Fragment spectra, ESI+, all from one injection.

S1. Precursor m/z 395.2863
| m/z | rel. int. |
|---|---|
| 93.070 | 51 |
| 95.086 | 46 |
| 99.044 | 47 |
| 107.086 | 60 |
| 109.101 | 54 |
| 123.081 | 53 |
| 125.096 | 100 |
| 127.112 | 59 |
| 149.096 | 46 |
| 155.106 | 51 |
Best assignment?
Low-mass fragments fit 109.101 C8H13+, 107.086 C8H11+, 99.044 C5H7O2+, 95.086 C7H11+, 93.070 C7H9+. RT 247 s.

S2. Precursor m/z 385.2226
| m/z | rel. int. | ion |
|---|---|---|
| 81.070 | 38 | C6H9+ |
| 83.086 | 40 | C6H11+ |
| 95.086 | 100 | C7H11+ |
| 97.102 | 44 | C7H13+ |
| 107.086 | 46 | C8H11+ |
| 109.101 | 50 | C8H13+ |
| 125.098 | 67 |  |
| 189.115 | 47 |  |
| 282.242 | 41 |  |
| 385.223 | 58 | C20H33O7+ precursor |
What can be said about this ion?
Ion formula probably C20H33O7+. Another ion of the same compound would help confirm this. Confidence 0.60. RT 248 s.

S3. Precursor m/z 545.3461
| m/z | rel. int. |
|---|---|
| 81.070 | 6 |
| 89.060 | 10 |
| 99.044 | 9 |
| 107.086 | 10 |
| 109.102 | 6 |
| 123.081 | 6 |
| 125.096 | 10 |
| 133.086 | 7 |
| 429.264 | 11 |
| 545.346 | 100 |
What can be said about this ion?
Tentative formulas, best first: C32H49O7+ 0.66. Under C32H49O7+: fragment formulas: 429.264 C26H37O5+, 125.096 C8H13O+, 109.102 C8H13+, 107.086 C8H11+, 99.044 C5H7O2+, 81.070 C6H9+. RT 249 s.

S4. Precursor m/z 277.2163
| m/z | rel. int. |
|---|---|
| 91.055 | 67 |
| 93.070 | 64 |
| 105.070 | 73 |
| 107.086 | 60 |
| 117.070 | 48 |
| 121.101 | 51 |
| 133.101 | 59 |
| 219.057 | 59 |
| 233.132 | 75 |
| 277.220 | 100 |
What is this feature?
Low-mass fragments fit 133.101 C10H13+, 121.101 C9H13+, 117.070 C9H9+, 107.086 C8H11+, 105.070 C8H9+, 93.070 C7H9+, 91.055 C7H7+. RT 249 s.

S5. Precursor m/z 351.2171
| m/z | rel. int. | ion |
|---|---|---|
| 81.070 | 14 | C6H9+ |
| 93.071 | 13 |  |
| 95.086 | 14 | C7H11+ |
| 99.045 | 14 | C5H7O2+ |
| 107.087 | 14 |  |
| 109.102 | 13 | C8H13+ |
| 119.086 | 13 | C9H11+ |
| 147.117 | 10 | C11H15+ |
| 333.186 | 29 |  |
| 351.215 | 100 | C20H31O5+ precursor |
Identity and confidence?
Ion formula probably C20H31O5+. Confidence 0.75. RT 250 s.

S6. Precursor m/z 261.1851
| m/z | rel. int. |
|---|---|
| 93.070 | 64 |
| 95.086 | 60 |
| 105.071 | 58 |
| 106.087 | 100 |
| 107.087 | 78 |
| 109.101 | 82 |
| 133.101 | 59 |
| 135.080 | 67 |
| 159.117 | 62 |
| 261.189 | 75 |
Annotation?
Low-mass fragments fit 159.117 C12H15+, 133.101 C10H13+, 109.101 C8H13+, 95.086 C7H11+, 93.070 C7H9+. RT 251 s.

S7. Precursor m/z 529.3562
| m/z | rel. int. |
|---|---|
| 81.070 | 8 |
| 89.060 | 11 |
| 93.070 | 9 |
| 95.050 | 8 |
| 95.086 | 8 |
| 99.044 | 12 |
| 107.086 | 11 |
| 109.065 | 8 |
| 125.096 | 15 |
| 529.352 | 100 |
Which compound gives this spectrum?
Low-mass fragments fit 107.086 C8H11+, 99.044 C5H7O2+, 95.086 C7H11+, 95.050 C6H7O+, 93.070 C7H9+, 89.060 C4H9O2+, 81.070 C6H9+. Tentative formulas, best first: C29H53O6S+ 0.19; C25H53O11+ 0.09. RT 252 s.

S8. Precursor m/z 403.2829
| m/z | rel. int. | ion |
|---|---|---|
| 226.216 | 100 | C14H28NO+ loss of C6H11NO5 |
| 227.220 | 18 |  |
| 270.242 | 40 | C16H32NO2+ loss of C4H7NO4 |
| 271.246 | 9 |  |
What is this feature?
Ion formula probably C20H39N2O6+. Confidence 0.67. RT 253 s.
Ranked candidates for C20H38N2O6 [M+H]+: CCCCCCCCCCCC(=O)N(CCO)CCN(CC(=O)O)CC(=O)O: 28%; CCCCCCCCCCCC(=O)NCCN(CCOCC(=O)O)CC(=O)O: 10%; not listed: 62%

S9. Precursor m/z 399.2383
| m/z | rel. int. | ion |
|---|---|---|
| 81.070 | 22 | C6H9+ |
| 83.086 | 26 | C6H11+ |
| 97.102 | 63 | C7H13+ |
| 107.086 | 31 | C8H11+ |
| 109.101 | 100 | C8H13+ |
| 125.096 | 84 | C8H13O+ |
| 173.117 | 21 | C9H17O3+ |
| 189.112 | 52 | C9H17O4+ |
| 227.128 | 36 | C12H19O4+ loss of C9H16O3 |
| 399.237 | 73 | C21H35O7+ precursor |
What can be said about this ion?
C21H35O7+; most likely C21H34O7 as [M+H]+. No structure assigned. Confidence 0.72. RT 255 s.

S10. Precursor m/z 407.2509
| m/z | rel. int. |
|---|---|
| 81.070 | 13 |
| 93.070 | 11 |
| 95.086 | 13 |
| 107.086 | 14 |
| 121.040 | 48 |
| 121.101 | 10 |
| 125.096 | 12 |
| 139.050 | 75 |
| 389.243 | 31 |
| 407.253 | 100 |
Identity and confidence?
Losses from the precursor: H2O to 389.243. Low-mass fragments fit 139.050 C6H7N2O2+, 121.101 C9H13+, 107.086 C8H11+, 95.086 C7H11+, 93.070 C7H9+, 81.070 C6H9+. RT 255 s.

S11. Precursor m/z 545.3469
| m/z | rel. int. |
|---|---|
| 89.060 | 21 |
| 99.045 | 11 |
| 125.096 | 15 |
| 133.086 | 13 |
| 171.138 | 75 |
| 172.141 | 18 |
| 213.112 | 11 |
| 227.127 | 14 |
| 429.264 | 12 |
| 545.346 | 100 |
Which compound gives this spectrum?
Tentative formulas, best first: C32H49O7+ 0.68. Under C32H49O7+: main product ions: 429.264 C26H37O5+, 227.127 C12H19O4+, 213.112 C11H17O4+, 171.138 C10H19O2+, 125.096 C8H13O+, 99.045 C5H7O2+. RT 255 s.

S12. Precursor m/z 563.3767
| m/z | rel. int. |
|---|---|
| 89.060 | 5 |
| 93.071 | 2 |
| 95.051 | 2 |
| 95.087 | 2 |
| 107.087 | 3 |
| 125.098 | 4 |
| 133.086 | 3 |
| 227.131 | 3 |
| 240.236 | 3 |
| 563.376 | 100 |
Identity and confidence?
Ion formula C27H56NaO10+; adduct and structure open. Another ion of the same compound would help confirm this. RT 257 s.

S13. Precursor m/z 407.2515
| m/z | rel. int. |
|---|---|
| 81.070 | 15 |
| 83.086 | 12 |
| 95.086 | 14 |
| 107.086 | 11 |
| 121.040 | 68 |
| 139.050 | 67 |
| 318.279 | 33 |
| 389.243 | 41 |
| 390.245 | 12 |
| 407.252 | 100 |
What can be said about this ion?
Losses from the precursor: H2O to 389.243. Low-mass fragments fit 139.050 C6H7N2O2+, 107.086 C8H11+, 95.086 C7H11+, 83.086 C6H11+, 81.070 C6H9+. Tentative formulas, best first: C22H35N2O5+ 0.46. RT 261 s.

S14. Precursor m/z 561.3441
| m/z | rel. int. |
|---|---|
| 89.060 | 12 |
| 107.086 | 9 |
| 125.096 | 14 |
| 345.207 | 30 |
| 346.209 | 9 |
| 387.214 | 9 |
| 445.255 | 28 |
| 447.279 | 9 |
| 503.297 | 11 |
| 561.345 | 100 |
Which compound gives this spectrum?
Low-mass fragments fit 107.086 C8H11+, 89.060 C4H9O2+. RT 262 s.

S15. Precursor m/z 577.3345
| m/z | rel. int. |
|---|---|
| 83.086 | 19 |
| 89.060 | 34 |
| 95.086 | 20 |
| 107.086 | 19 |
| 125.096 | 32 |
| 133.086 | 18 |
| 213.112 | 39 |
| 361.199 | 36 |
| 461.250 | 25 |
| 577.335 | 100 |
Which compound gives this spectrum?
Low-mass fragments fit 133.086 C6H13O3+, 107.086 C8H11+, 95.086 C7H11+, 89.060 C4H9O2+, 83.086 C6H11+. RT 262 s.

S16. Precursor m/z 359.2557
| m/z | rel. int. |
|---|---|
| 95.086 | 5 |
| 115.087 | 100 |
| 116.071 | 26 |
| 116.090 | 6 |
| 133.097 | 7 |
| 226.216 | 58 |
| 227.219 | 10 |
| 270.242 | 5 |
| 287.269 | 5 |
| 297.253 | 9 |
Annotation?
Low-mass fragments fit 133.097 C5H13N2O2+, 116.071 C5H10NO2+, 115.087 C5H11N2O+, 95.086 C7H11+. RT 264 s.

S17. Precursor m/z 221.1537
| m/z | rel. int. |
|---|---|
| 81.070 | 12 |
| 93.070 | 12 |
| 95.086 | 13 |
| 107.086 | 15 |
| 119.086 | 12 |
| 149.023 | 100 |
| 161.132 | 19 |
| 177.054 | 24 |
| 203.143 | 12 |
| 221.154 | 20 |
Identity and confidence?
C14H21O2+; most likely C14H20O2 as [M+H]+. No structure assigned. RT 265 s.

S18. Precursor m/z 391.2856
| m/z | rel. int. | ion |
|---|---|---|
| 81.070 | 5 | C6H9+ |
| 121.040 | 25 |  |
| 149.023 | 100 | C8H5O3+ |
| 150.027 | 10 |  |
| 167.034 | 10 | C8H7O4+ |
| 375.227 | 21 |  |
Best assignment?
Ion formula probably C24H39O4+. Confidence 0.68. RT 266 s.

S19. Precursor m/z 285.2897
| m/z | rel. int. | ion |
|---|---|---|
| 240.232 | 100 | C15H30NO+ loss of C2H7N |
| 241.235 | 20 |  |
| 285.290 | 57 | C17H37N2O+ precursor |
What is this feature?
Likely N-[3-(Dimethylamino)propyl]dodecanamide, CCCCCCCCCCCC(=O)NCCCN(C)C or a close isomer (C17H36N2O, [M+H]+). Confidence 0.90. RT 266 s.
Ranked candidates for C17H36N2O [M+H]+: N-[3-(Dimethylamino)propyl]dodecanamide, CCCCCCCCCCCC(=O)NCCCN(C)C: 90%; not listed: 10%

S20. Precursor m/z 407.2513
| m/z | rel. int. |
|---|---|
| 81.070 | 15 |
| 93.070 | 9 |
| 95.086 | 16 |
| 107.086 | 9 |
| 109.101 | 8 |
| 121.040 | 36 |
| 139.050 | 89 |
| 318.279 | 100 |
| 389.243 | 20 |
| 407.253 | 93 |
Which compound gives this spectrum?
Losses from the precursor: H2O to 389.243. Low-mass fragments fit 139.050 C6H7N2O2+, 109.101 C8H13+, 107.086 C8H11+, 95.086 C7H11+, 93.070 C7H9+, 81.070 C6H9+. RT 266 s.

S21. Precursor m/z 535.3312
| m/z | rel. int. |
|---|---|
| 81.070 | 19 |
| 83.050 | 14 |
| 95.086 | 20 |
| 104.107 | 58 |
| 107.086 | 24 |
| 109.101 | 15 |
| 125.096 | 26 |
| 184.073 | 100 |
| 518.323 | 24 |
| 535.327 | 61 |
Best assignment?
Low-mass fragments fit 109.101 C8H13+, 107.086 C8H11+, 104.107 C5H14NO+, 95.086 C7H11+, 83.050 C5H7O+, 81.070 C6H9+. RT 267 s.

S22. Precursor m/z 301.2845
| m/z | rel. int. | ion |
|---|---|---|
| 240.232 | 100 | C15H30NO+ loss of C2H7NO |
| 241.235 | 21 |  |
| 301.284 | 12 | C17H37N2O2+ precursor |
Identity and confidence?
Likely lauramidopropyl dimethylamine oxide, CCCCCCCCCCCC(=O)NCCC[N+](C)(C)[O-] or a close isomer (C17H36N2O2, [M+H]+). Confidence 0.76. RT 267 s.
Ranked candidates for C17H36N2O2 [M+H]+: lauramidopropyl dimethylamine oxide, CCCCCCCCCCCC(=O)NCCC[N+](C)(C)[O-]: 76%; not listed: 24%

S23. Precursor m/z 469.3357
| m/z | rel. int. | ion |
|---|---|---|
| 81.070 | 65 | C6H9+ |
| 95.086 | 68 | C7H11+ |
| 107.086 | 100 | C8H11+ |
| 109.101 | 65 | C8H13+ |
| 119.086 | 63 | C9H11+ |
| 125.096 | 74 | C8H13O+ |
| 133.101 | 62 | C10H13+ |
| 149.096 | 69 | C10H13O+ |
| 171.138 | 77 | C10H19O2+ |
| 227.131 | 88 |  |
Identity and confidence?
Ion formula probably C23H49O9+. Another ion of the same compound would help confirm this. Confidence 0.58. RT 268 s.

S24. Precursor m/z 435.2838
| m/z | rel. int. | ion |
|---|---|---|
| 81.070 | 8 | C6H9+ |
| 95.086 | 8 | C7H11+ |
| 97.102 | 14 | C7H13+ |
| 107.086 | 10 | C8H11+ |
| 109.101 | 9 | C8H13+ |
| 121.040 | 25 | C6H5N2O+ |
| 125.096 | 16 | C8H13O+ |
| 139.050 | 100 | C6H7N2O2+ |
| 417.274 | 18 | C24H37N2O4+ loss of H2O |
| 435.284 | 91 | C24H39N2O5+ precursor |
Best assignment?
C24H39N2O5+; most likely C24H38N2O5 as [M+H]+. No structure assigned. Confidence 0.89. RT 268 s.

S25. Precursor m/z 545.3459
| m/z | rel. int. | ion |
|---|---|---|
| 97.101 | 12 | C7H13+ |
| 111.044 | 14 | C6H7O2+ |
| 125.096 | 24 | C8H13O+ |
| 129.055 | 20 | C6H9O3+ |
| 183.101 | 24 | C10H15O3+ |
| 189.112 | 17 | C9H17O4+ |
| 201.112 | 66 | C10H17O4+ |
| 227.127 | 21 | C12H19O4+ |
| 429.261 | 34 | C24H38NaO5+ loss of C6H12O2 |
| 545.345 | 100 | C30H50NaO7+ precursor |
Which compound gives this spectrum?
Ion formula probably C30H50NaO7+. Another ion of the same compound would help confirm this. Confidence 0.70. RT 269 s.

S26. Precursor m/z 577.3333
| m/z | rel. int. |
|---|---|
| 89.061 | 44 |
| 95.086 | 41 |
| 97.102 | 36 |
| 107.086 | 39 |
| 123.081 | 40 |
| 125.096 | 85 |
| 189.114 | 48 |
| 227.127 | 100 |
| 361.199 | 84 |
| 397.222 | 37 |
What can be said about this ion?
Low-mass fragments fit 107.086 C8H11+, 97.102 C7H13+, 95.086 C7H11+. Tentative formulas, best first: C30H50NaO9+ 0.11. RT 270 s.

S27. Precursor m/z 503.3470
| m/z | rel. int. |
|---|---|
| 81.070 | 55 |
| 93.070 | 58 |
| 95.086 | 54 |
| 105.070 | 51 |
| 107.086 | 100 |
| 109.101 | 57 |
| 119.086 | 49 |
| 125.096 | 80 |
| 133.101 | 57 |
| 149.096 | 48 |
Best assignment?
Low-mass fragments fit 133.101 C10H13+, 119.086 C9H11+, 109.101 C8H13+, 107.086 C8H11+, 105.070 C8H9+, 95.086 C7H11+, 93.070 C7H9+, 81.070 C6H9+. RT 270 s.

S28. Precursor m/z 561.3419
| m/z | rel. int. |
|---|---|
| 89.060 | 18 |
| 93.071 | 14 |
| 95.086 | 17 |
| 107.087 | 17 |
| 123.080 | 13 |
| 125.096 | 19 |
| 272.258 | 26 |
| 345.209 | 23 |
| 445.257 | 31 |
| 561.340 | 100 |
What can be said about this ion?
C30H50NaO8+; most likely C30H50O8 as [M+Na]+. No structure assigned. RT 271 s.

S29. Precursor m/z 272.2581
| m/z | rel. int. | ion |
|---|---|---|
| 85.102 | 1 | C6H13+ loss of C10H21NO2 |
| 104.071 | 23 | C4H10NO2+ loss of C12H24 |
| 105.074 | 1 |  |
| 272.258 | 100 | C16H34NO2+ precursor |
Annotation?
Likely 2-(Dodecyldimethylammonio)acetate, CCCCCCCCCCCC[N+](C)(C)CC(=O)[O-] or a close isomer (C16H33NO2, [M+H]+). Likely class: Carboxylic acids and derivatives. Confidence 0.79. RT 273 s.
Ranked candidates for C16H33NO2 [M+H]+: 2-(Dodecyldimethylammonio)acetate, CCCCCCCCCCCC[N+](C)(C)CC(=O)[O-]: 79%; not listed: 21%

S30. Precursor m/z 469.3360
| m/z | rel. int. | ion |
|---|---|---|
| 81.070 | 18 | C6H9+ |
| 93.070 | 18 | C7H9+ |
| 95.086 | 20 | C7H11+ |
| 107.086 | 30 | C8H11+ |
| 109.101 | 20 | C8H13+ |
| 119.086 | 17 | C9H11+ |
| 125.096 | 18 | C8H13O+ |
| 133.101 | 18 | C10H13+ |
| 147.117 | 19 | C11H15+ |
| 171.138 | 100 | C10H19O2+ |
Which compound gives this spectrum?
Ion formula probably C24H45N4O5+. The call may need more than this one scan. Confidence 0.53. RT 273 s.

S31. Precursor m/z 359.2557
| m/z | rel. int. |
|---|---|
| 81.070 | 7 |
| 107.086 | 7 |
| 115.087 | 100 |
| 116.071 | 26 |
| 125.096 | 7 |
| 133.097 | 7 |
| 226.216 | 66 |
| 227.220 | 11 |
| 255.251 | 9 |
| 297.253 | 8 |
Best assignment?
Low-mass fragments fit 133.097 C5H13N2O2+, 116.071 C5H10NO2+, 115.087 C5H11N2O+, 107.086 C8H11+, 81.070 C6H9+. RT 275 s.

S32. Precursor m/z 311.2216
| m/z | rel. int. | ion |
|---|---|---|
| 81.070 | 72 | C6H9+ |
| 93.070 | 65 | C7H9+ |
| 95.086 | 77 | C7H11+ |
| 107.086 | 59 | C8H11+ |
| 109.101 | 66 | C8H13+ |
| 125.098 | 59 |  |
| 209.117 | 69 | C12H17O3+ loss of C6H14O |
| 240.232 | 73 |  |
| 275.200 | 85 | C18H27O2+ loss of 2 H2O |
| 293.216 | 100 |  |
Identity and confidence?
Ion formula C18H31O4+; adduct and structure open. Confidence 0.99. RT 276 s.

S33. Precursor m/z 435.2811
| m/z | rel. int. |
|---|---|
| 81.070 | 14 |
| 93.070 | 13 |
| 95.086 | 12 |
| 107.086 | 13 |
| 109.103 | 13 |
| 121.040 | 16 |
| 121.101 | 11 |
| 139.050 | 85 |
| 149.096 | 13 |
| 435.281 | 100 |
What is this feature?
Low-mass fragments fit 139.050 C6H7N2O2+, 121.101 C9H13+, 107.086 C8H11+, 95.086 C7H11+, 93.070 C7H9+, 81.070 C6H9+. RT 276 s.

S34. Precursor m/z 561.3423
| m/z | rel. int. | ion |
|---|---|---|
| 83.086 | 23 | C6H11+ |
| 97.102 | 29 | C7H13+ |
| 107.086 | 17 | C8H11+ |
| 111.081 | 17 | C7H11O+ |
| 125.096 | 45 | C8H13O+ |
| 189.112 | 34 | C9H17O4+ |
| 227.127 | 31 | C12H19O4+ |
| 345.207 | 21 | C21H29O4+ |
| 445.256 | 29 | C24H38NaO6+ loss of C6H12O2 |
| 561.341 | 100 | C30H50NaO8+ precursor |
What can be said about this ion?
C30H50NaO8+; most likely C30H50O8 as [M+Na]+. No structure assigned. This scan alone may not settle the call. Confidence 0.70. RT 277 s.

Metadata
Listed for the study as a whole: Homo sapiens, environmental samples
MS platform: Orbitrap (Q-Exactive)
Study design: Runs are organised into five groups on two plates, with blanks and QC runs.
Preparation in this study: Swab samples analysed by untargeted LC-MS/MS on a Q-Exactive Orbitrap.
Material: swab
